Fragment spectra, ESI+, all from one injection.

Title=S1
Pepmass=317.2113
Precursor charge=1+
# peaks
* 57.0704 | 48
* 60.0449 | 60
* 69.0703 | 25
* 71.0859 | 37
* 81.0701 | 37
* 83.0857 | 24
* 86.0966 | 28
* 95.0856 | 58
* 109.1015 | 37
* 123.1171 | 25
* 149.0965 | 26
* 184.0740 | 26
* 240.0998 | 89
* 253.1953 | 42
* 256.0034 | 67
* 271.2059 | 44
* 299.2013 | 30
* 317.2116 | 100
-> Neutral losses: H2O to 299.2013, CH2O2 to 271.2059, CH2O2 + H2O to 253.1953. Small ions: 149.0965 C10H13O+, 123.1171 C9H15+, 109.1015 C8H13+, 95.0856 C7H11+, 86.0966 C5H12N+, 83.0857 C6H11+, 81.0701 C6H9+, 71.0859 C5H11+, 69.0703 C5H9+, 60.0449 C2H6NO+, 57.0704 C4H9+. Formula: undetermined. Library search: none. Elutes at 5.1 min.

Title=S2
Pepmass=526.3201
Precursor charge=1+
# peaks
* 81.0701 | 5 C6H9+
* 86.0966 | 5 C5H12N+
* 95.0857 | 5 C7H11+
* 104.1072 | 17 C5H14NO+
* 109.1015 | 5 C8H13+
* 126.0225 | 20 C2H8NO3S+
* 134.1180 | 4
* 165.0914 | 100 C10H13O2+
* 166.0947 | 11
* 184.0741 | 15 C9H12O4+•
* 214.0845 | 4
* 337.2743 | 8 C21H37O3+ (loss of C7H11NO3S)
* 374.2366 | 8 C19H36NO4S+ (loss of C9H12O2)
-> C28H48NO6S+; most likely C28H47NO6S as [M+H]+. No structure assigned. Class: Prenol lipids. (p = 0.86). Elutes at 5.1 min.
Possible structures for C28H47NO6S [M+H]+ (probability): Cc1c(C)c2c(c(C)c1O)CCC(C)(CCCC(C)CCCC(C)CCC(=O)NCCS(=O)(=O)O)O2 (in silico) 15%; other 85%

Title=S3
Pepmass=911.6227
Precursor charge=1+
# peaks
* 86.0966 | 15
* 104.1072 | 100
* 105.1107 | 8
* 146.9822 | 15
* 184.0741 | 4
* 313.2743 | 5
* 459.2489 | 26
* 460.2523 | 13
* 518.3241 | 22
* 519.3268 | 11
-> Small ions: 104.1072 C5H14NO+, 86.0966 C5H12N+. Possible markers: 104.1072 (choline). Formula: undetermined. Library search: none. Elutes at 5.1 min.

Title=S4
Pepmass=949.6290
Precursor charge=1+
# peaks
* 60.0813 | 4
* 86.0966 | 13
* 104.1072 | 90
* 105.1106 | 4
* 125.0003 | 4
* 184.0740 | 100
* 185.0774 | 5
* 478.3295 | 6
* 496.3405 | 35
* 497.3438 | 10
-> Small ions: 104.1072 C5H14NO+, 86.0966 C5H12N+. Possible markers: 104.1072 (choline). Formula: undetermined. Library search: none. Elutes at 5.1 min.

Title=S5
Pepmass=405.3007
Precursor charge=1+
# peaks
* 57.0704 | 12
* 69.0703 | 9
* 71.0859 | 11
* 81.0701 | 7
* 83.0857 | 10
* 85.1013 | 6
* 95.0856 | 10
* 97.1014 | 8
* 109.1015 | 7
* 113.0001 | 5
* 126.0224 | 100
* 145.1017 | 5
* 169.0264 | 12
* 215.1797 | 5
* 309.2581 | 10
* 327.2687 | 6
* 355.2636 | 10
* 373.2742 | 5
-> The ion is C25H41O4+. Some main peaks are unassigned, so the spectrum may be mixed. Elutes at 5.3 min.

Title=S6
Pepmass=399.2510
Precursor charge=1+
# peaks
* 55.0548 | 19 C4H7+
* 57.0704 | 49 C4H9+ (*CCCC)
* 60.0813 | 11
* 81.0701 | 9 C6H9+
* 83.0858 | 26 C6H11+
* 85.0286 | 100 C4H5O2+
* 86.0320 | 8
* 95.0857 | 11 C7H11+
* 98.9844 | 10 H4O4P+
* 101.0964 | 30 C6H13O+ (*CCOCCCC)
* 107.0858 | 6 C8H11+
* 135.1173 | 6 C10H15+
* 143.0109 | 11 C2H8O5P+
* 197.0818 | 17 C10H13O4+
* 199.0739 | 65 C6H16O5P+
* 299.1623 | 21 C12H28O6P+ (*OP(=O)(OCCOCCCC)OCCOCCCC)
* 359.2951 | 7
* 365.2848 | 6
-> Likely Tri(butoxyethyl)phosphate, CCCCOCCOP(=O)(OCCOCCCC)OCCOCCCC (C18H39O7P, [M+H]+). (p = 0.83). Elutes at 5.3 min.
Possible structures for C18H39O7P [M+H]+ (probability): Tri(butoxyethyl)phosphate, CCCCOCCOP(=O)(OCCOCCCC)OCCOCCCC 83%; other 17%

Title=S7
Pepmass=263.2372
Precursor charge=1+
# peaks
* 67.0546 | 46 C5H7+ (loss of C13H24O)
* 69.0702 | 12 C5H9+ (loss of C13H22O)
* 81.0701 | 76 C6H9+ (loss of C12H22O)
* 93.0701 | 18 C7H9+ (loss of C11H22O)
* 95.0857 | 86 C7H11+ (loss of C11H20O)
* 107.0858 | 18 C8H11+ (loss of C10H20O)
* 109.1015 | 57 C8H13+ (loss of C10H18O)
* 119.0860 | 15 C9H11+ (loss of C9H20O)
* 121.1016 | 24 C9H13+ (loss of C9H18O)
* 123.1173 | 25 C9H15+ (loss of C9H16O)
* 133.1017 | 21 C10H13+ (loss of C8H18O)
* 135.1174 | 18 C10H15+ (loss of C8H16O)
* 147.1173 | 14 C11H15+ (loss of C7H16O)
* 149.1329 | 18 C11H17+ (loss of C7H14O)
* 161.1327 | 18 C12H17+ (loss of C6H14O)
* 163.1485 | 12 C12H19+ (loss of C6H12O)
* 245.2267 | 50 C18H29+ (loss of H2O)
* 263.2373 | 100 C18H31O+ (precursor)
-> The ion is C18H31O+. Class: Fatty Acyls. (p = 1.00). Elutes at 5.3 min.

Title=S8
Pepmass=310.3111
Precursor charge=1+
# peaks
* 55.0548 | 10 C4H7+
* 56.0500 | 9 C3H6N+
* 57.0704 | 16 C4H9+
* 67.0546 | 13 C5H7+
* 69.0703 | 17 C5H9+
* 71.0859 | 12 C5H11+
* 76.0396 | 24
* 81.0701 | 20 C6H9+
* 83.0858 | 22 C6H11+
* 93.0701 | 10 C7H9+
* 95.0857 | 19 C7H11+
* 97.1015 | 13 C7H13+
* 109.1016 | 9 C8H13+
* 121.1017 | 14 C9H13+ (loss of C11H27NO)
* 135.1174 | 12 C10H15+ (loss of C10H25NO)
* 280.3002 | 11 C19H38N+ (loss of CH2O)
* 292.3004 | 9 C20H38N+ (loss of H2O)
* 310.3110 | 100 C20H40NO+ (precursor)
-> The ion is C20H40NO+. (p = 1.00). Elutes at 5.3 min.

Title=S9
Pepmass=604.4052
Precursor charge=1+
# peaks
* 57.0704 | 13 C4H9+
* 59.0497 | 7 C3H7O+
* 71.0859 | 26 C5H11+
* 85.1014 | 15 C6H13+
* 87.0442 | 57 C4H7O2+
* 89.0599 | 19 C4H9O2+
* 103.0392 | 100 C4H7O3+
* 121.0652 | 16 C8H9O+
* 131.0708 | 19 C6H11O3+
* 133.0865 | 14 C6H13O3+
* 135.0810 | 6 C9H11O+
* 147.0656 | 10 C6H11O4+
* 147.0809 | 6 C10H11O+
* 165.0914 | 11 C10H13O2+
* 175.0970 | 13 C8H15O4+
* 235.1179 | 4 C10H19O6+
* 247.2060 | 11 C17H27O+
* 291.2322 | 17 C19H31O2+
-> Tentatively CCCCCCCCCc1ccc(OCCOCCOCCOCCOCCOCCOCCOCC(=O)O)cc1 or a related isomer (C31H54O10, [M+NH4]+). Class: Phenol ethers. (p = 0.52). Elutes at 5.4 min.
Possible structures for C31H54O10 [M+NH4]+ (probability): CCCCCCCCCc1ccc(OCCOCCOCCOCCOCCOCCOCCOCC(=O)O)cc1 39%; CCC(C)CCC(CC)c1ccc(OCCOCCOCCOCCOCCOCCOCCOCC(=O)O)cc1 5%; CCCCCCC(C)(C)c1ccc(OCCOCCOCCOCCOCCOCCOCCOCC(=O)O)cc1 (in silico) 3%; other 53%

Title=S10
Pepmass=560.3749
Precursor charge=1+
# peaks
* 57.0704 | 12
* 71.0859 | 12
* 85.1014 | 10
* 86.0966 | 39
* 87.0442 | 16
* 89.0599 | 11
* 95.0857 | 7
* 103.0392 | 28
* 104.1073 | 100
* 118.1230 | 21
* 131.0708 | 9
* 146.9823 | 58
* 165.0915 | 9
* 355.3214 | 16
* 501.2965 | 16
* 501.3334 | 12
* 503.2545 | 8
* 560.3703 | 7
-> Small ions: 131.0708 C6H11O3+, 118.1230 C6H16NO+, 104.1073 C5H14NO+, 103.0392 C4H7O3+, 95.0857 C7H11+, 89.0599 C4H9O2+, 87.0442 C4H7O2+, 86.0966 C5H12N+, 85.1014 C6H13+, 71.0859 C5H11+, 57.0704 C4H9+. Possible markers: 104.1073 (choline). Formula: undetermined. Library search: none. Elutes at 5.4 min.

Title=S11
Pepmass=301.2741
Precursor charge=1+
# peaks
* 57.0704 | 64 C4H9+
* 60.0449 | 100
* 67.0547 | 28 C5H7+
* 69.0703 | 58 C5H9+
* 71.0859 | 51 C5H11+
* 81.0701 | 60 C6H9+
* 83.0857 | 59 C6H11+
* 85.1014 | 28 C6H13+
* 95.0857 | 57 C7H11+
* 97.1014 | 47 C7H13+
* 109.1015 | 39 C8H13+ (loss of C10H24O3)
* 121.1016 | 34 C9H13+ (loss of C9H24O3)
* 135.1174 | 38 C10H15+ (loss of C8H22O3)
* 180.1024 | 38
* 247.2425 | 30 C18H31+ (loss of 3 H2O)
* 282.2794 | 56
* 283.2828 | 32
* 284.2953 | 85
-> C18H37O3+; most likely C18H36O3 as [M+H]+. No structure assigned. Class: Fatty Acyls. (p = 0.94). Elutes at 5.4 min.
Possible structures for C18H36O3 [M+H]+ (probability): 18-hydroxyoctadecanoic acid, O=C(O)CCCCCCCCCCCCCCCCCO 13%; 10(S)-Hydroxyoctadecanoic acid, CCCCCCCCC(O)CCCCCCCCC(=O)O 7%; other 80%

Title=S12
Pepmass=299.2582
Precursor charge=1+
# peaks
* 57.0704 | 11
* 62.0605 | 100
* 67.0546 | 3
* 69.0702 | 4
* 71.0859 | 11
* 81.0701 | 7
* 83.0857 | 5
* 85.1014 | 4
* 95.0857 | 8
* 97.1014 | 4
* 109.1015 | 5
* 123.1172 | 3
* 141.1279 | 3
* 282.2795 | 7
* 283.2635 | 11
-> The ion is C18H35O3+. This scan alone may not settle the call. Some main peaks are unassigned, so the spectrum may be mixed. Elutes at 5.5 min.

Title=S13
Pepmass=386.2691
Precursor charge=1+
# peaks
* 67.0547 | 44 C5H7+
* 79.0545 | 46 C6H7+
* 81.0701 | 55 C6H9+
* 84.0810 | 37 C5H10N+
* 85.0286 | 100 C4H5O2+
* 91.0544 | 47 C7H7+
* 93.0701 | 56 C7H9+
* 94.0653 | 47 C6H8N+
* 95.0857 | 64 C7H11+
* 104.0531 | 48
* 105.0702 | 44 C8H9+
* 107.0859 | 47 C8H11+
* 109.1015 | 38 C8H13+
* 124.0432 | 89
* 150.0588 | 59
* 165.0915 | 98 C10H13O2+
* 265.2726 | 56
* 386.2703 | 95 C24H36NO3+ (precursor)
-> Best ion formula, uncertain: C24H36NO3+. (p = 0.80). Elutes at 5.6 min.

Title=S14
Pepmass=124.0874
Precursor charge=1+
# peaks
* 81.0701 | 1
* 82.0653 | 1 C5H8N+ (loss of CH2N2)
* 83.0606 | 5 C4H7N2+ (loss of C2H3N)
* 84.0446 | 6
* 84.0559 | 2 C3H6N3+ (loss of C3H4)
* 84.0810 | 1 C5H10N+ (loss of CN2)
* 96.0446 | 1
* 107.0606 | 3 C6H7N2+ (loss of NH3)
* 124.0874 | 100 C6H10N3+ (precursor)
-> The ion is C6H10N3+. Class: Diazines. (p = 1.00). Elutes at 5.6 min.

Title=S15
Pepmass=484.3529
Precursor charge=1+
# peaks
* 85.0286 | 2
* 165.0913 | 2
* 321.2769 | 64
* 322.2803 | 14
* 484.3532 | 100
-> Ranked ion formulas (unconfirmed): C25H52NNaO4P+ 0.10. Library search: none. Elutes at 5.7 min.

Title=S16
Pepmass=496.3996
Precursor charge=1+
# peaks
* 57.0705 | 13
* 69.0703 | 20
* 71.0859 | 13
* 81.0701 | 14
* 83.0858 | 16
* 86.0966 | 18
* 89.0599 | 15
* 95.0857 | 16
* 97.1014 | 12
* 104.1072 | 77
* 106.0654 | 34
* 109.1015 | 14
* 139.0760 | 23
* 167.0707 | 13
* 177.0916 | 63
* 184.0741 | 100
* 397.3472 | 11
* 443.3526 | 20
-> Small ions: 139.0760 C8H11O2+, 109.1015 C8H13+, 106.0654 C7H8N+, 104.1072 C5H14NO+, 97.1014 C7H13+, 95.0857 C7H11+, 89.0599 C4H9O2+, 86.0966 C5H12N+, 83.0858 C6H11+, 81.0701 C6H9+, 71.0859 C5H11+, 69.0703 C5H9+, 57.0705 C4H9+. Possible markers: 104.1072 (choline), 89.0599 (polyethylene glycol unit). Formula: undetermined. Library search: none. Elutes at 5.7 min.

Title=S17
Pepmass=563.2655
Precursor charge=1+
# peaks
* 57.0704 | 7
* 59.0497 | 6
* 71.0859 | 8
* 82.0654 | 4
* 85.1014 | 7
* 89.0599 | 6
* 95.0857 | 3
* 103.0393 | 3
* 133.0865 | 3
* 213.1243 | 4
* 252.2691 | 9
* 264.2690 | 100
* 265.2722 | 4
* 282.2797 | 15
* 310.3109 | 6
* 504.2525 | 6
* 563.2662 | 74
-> Small ions: 89.0599 C4H9O2+, 85.1014 C6H13+, 71.0859 C5H11+, 59.0497 C3H7O+, 57.0704 C4H9+. Ranked ion formulas (unconfirmed): C21H43N2O15+ 0.12. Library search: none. Elutes at 5.7 min.

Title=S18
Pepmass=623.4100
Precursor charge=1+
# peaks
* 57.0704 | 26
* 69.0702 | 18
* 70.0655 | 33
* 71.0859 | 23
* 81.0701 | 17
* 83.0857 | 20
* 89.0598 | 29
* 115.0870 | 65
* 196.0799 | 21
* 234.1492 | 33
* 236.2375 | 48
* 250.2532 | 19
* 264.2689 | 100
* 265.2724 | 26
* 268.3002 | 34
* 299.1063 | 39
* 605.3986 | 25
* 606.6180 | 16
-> Neutral losses: H2O to 605.3986. Small ions: 115.0870 C5H11N2O+, 89.0598 C4H9O2+, 83.0857 C6H11+, 81.0701 C6H9+, 71.0859 C5H11+, 70.0655 C4H8N+, 69.0702 C5H9+, 57.0704 C4H9+. Possible markers: 89.0598 (polyethylene glycol unit), 70.0655 (proline immonium). Formula: undetermined. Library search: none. Elutes at 5.8 min.

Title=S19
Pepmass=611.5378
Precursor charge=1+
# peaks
* 57.0704 | 4
* 60.0449 | 4
* 69.0703 | 4 C5H9+
* 70.0655 | 45 C4H8N+
* 71.0859 | 3
* 81.0701 | 5 C6H9+
* 83.0857 | 5 C6H11+
* 95.0856 | 5 C7H11+
* 97.1014 | 4 C7H13+
* 115.0870 | 100 C5H11N2O+
* 116.0709 | 11 C5H10NO2+
* 116.0903 | 6
* 133.0976 | 3
* 333.2905 | 4
* 351.3011 | 12 C21H39N2O2+
* 365.3169 | 5 C22H41N2O2+
* 369.3116 | 8 C21H41N2O3+
* 611.5367 | 7 C36H71N2O5+ (precursor)
-> Tentatively 5-amino-2-(9-tridecanoyloxyoctadecanoylamino)pentanoic acid, CCCCCCCCCCCCC(=O)OC(CCCCCCCCC)CCCCCCCC(=O)NC(CCCN)C(=O)O or a related isomer (C36H70N2O5, [M+H]+). Class: Carboxylic acids and derivatives. (p = 0.52). Elutes at 5.8 min.

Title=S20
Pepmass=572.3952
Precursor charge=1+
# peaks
* 60.0449 | 7
* 69.0702 | 5 C5H9+
* 81.0701 | 13 C6H9+
* 93.0700 | 8 C7H9+
* 95.0856 | 19 C7H11+
* 107.0858 | 10 C8H11+
* 109.1015 | 11 C8H13+
* 121.1015 | 9 C9H13+
* 123.1171 | 8 C9H15+
* 133.1015 | 5 C10H13+
* 135.1172 | 7 C10H15+
* 147.1172 | 5 C11H15+
* 149.1328 | 7 C11H17+
* 181.0865 | 5 C10H13O3+
* 197.0816 | 100 C10H13O4+
* 198.0850 | 9
* 237.1124 | 8 C13H17O4+
* 264.2690 | 7 C18H34N+
-> C34H54NO6+; most likely C34H50O6 as [M+NH4]+. No structure assigned. (p = 0.83). Elutes at 5.8 min.

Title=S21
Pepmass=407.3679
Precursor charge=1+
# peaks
* 57.0704 | 19 C4H9+
* 69.0702 | 31 C5H9+
* 81.0701 | 54 C6H9+
* 83.0858 | 19 C6H11+
* 89.0598 | 22
* 93.0700 | 22 C7H9+
* 95.0857 | 54 C7H11+
* 107.0858 | 30 C8H11+
* 109.1015 | 53 C8H13+
* 113.0001 | 50
* 119.0859 | 19 C9H11+
* 121.1017 | 31 C9H13+
* 123.1174 | 25 C9H15+
* 133.1017 | 22 C10H13+
* 135.1173 | 24 C10H15+
* 149.1330 | 19 C11H17+
* 169.0264 | 100
* 407.3675 | 36 C30H47+ (precursor)
-> The ion is C30H47+. (p = 0.97). Elutes at 5.9 min.

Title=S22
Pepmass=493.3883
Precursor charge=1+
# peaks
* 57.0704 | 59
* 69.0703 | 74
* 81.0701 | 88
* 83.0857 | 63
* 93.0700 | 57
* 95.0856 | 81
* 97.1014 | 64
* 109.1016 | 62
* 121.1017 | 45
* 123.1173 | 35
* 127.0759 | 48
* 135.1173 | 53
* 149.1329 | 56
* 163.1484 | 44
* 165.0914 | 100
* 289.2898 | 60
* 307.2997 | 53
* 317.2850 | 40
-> Small ions: 163.1484 C12H19+, 149.1329 C11H17+, 135.1173 C10H15+, 127.0759 C7H11O2+, 123.1173 C9H15+, 121.1017 C9H13+, 109.1016 C8H13+, 97.1014 C7H13+, 95.0856 C7H11+, 93.0700 C7H9+, 83.0857 C6H11+, 81.0701 C6H9+, 69.0703 C5H9+, 57.0704 C4H9+. Formula: undetermined. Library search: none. Elutes at 5.9 min.

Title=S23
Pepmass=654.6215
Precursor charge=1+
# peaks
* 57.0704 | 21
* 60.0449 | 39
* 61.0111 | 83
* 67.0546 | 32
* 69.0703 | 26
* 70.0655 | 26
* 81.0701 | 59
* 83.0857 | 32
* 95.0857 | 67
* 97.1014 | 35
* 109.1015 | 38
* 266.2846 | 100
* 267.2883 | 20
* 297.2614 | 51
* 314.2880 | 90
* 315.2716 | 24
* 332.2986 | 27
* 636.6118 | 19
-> Neutral losses: H2O to 636.6118. Small ions: 109.1015 C8H13+, 97.1014 C7H13+, 95.0857 C7H11+, 83.0857 C6H11+, 81.0701 C6H9+, 70.0655 C4H8N+, 69.0703 C5H9+, 67.0546 C5H7+, 60.0449 C2H6NO+, 57.0704 C4H9+. Possible markers: 70.0655 (proline immonium). Formula: undetermined. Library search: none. Elutes at 6.0 min.

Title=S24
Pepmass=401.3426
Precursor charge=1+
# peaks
* 57.0704 | 4 C4H9+
* 60.0813 | 12
* 81.0701 | 12 C6H9+
* 85.0286 | 100 C4H5O2+
* 86.0319 | 12
* 95.0858 | 8 C7H11+
* 97.1014 | 5 C7H13+
* 109.1016 | 8 C8H13+
* 175.1124 | 4 C12H15O+
* 338.3424 | 7
* 383.3313 | 5 C27H43O+ (loss of H2O)
* 384.3292 | 15
* 401.3442 | 42 C27H45O2+ (precursor)
-> C27H45O2+; most likely C27H44O2 as [M+H]+. No structure assigned. Class: Steroids and steroid derivatives. (p = 0.84). Elutes at 6.0 min.
Possible structures for C27H44O2 [M+H]+ (probability): 7-Oxocholesterol, CC(C)CCCC(C)C1CCC2C3C(=O)C=C4CC(O)CCC4(C)C3CCC12C 18%; C=C1CC(O)C(O)CC1=CC=C1CCCC2(C)C1CCC2C(C)CCCC(C)C 9%; CC(C)CCCC(C)C1CCC2C3CCC4CC(=O)C(=O)CC4(C)C3CCC12C 5%; CC(C)CCCC(C)C1CCC2C3C(=O)C=C4CCCC(O)C4(C)C3CCC12C 4%; CC(C)CCCC(C)C1CCC2C3CC(=O)C4=CC(O)CCC4(C)C3CCC12C (in silico) 3%; other 61%

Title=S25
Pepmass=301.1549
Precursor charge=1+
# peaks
* 60.0449 | 4 C2H6NO+
* 81.0701 | 2 C6H9+
* 95.0856 | 2 C7H11+
* 109.1014 | 3 C8H13+ (loss of C9H8N2O3)
* 180.1023 | 10 C10H14NO2+ (loss of C7H7NO)
* 214.1469 | 4 C14H18N2+•
* 227.1180 | 2 C14H15N2O+ (loss of C3H6O2)
* 229.1331 | 2
* 241.1339 | 4 C15H17N2O+ (loss of C2H4O2)
* 242.1420 | 3 C15H18N2O+•
* 255.2107 | 2
* 257.1286 | 8 C15H17N2O2+ (loss of C2H4O)
* 259.1442 | 5 C15H19N2O2+ (loss of C2H2O)
* 273.1599 | 23 C16H21N2O2+ (loss of CO)
* 274.1628 | 3
* 282.2797 | 4
* 284.2957 | 3
* 301.1550 | 100 C17H21N2O3+ (precursor)
-> The ion is C17H21N2O3+. This scan alone may not settle the call. (p = 0.95). Elutes at 6.0 min.

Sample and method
Organism or sample type: Mus musculus
Acquired on: Q Exactive
Material: feces
Data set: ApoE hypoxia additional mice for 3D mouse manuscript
